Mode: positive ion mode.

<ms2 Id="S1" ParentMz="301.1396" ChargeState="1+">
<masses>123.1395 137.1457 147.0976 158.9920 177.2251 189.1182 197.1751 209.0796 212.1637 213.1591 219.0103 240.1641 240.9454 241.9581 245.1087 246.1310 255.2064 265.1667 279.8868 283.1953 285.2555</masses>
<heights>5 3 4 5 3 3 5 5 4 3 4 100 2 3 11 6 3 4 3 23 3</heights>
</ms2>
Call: The ion is C16H22NaO4+. Another ion of the same compound would help confirm this. Elutes at 804 s.

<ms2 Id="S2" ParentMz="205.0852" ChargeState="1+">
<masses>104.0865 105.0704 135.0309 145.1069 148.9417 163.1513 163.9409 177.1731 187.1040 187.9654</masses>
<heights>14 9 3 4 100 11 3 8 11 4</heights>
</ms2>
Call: Tentative composition C12H13O3+. This scan alone may not settle the call. Some main peaks are unassigned, so the spectrum may be mixed. Elutes at 807 s.

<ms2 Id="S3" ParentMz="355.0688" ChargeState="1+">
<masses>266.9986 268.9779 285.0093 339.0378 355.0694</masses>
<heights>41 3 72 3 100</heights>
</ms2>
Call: Likely siloxane background ion. Confidence 0.95. Elutes at 816 s.

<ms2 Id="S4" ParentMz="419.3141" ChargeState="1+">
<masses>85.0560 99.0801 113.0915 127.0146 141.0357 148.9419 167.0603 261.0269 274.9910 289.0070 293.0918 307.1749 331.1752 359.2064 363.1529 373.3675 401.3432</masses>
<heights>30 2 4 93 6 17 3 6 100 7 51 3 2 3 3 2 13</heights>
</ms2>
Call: The ion is C26H43O4+. This scan alone may not settle the call. Some main peaks are unassigned, so the spectrum may be mixed. Elutes at 805 s.

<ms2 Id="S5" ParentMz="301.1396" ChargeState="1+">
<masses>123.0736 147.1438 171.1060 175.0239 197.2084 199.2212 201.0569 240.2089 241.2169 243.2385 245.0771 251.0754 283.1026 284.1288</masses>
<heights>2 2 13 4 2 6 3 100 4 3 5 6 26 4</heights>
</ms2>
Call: Tentative composition C16H22NaO4+. This scan alone may not settle the call. Elutes at 813 s.

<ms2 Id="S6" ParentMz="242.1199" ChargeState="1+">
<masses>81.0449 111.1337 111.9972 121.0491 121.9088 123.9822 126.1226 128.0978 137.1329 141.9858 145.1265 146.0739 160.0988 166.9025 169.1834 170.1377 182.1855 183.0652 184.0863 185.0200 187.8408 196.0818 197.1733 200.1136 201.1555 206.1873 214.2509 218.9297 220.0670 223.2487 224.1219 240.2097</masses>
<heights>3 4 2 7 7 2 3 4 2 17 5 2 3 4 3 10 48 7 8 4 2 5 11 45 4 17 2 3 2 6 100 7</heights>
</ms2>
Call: Tentative composition C12H20NO2S+. This scan alone may not settle the call. Some main peaks are unassigned, so the spectrum may be mixed. Elutes at 809 s.

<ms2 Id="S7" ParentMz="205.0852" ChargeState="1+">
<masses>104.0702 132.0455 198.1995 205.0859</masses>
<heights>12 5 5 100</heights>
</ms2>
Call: Tentative composition C12H13O3+. This scan alone may not settle the call. Elutes at 806 s.

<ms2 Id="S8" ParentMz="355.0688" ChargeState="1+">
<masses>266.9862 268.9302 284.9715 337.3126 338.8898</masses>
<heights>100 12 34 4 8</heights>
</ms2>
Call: Likely inorganic or metal-containing ion. Confidence 0.65. Elutes at 816 s.

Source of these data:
Source: Homo sapiens
Acquired on: LTQ Velos ETD
Method: LC-MS/MS lipidomics positive mode
Clinical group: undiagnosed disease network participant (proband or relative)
Material: blood plasma
Project: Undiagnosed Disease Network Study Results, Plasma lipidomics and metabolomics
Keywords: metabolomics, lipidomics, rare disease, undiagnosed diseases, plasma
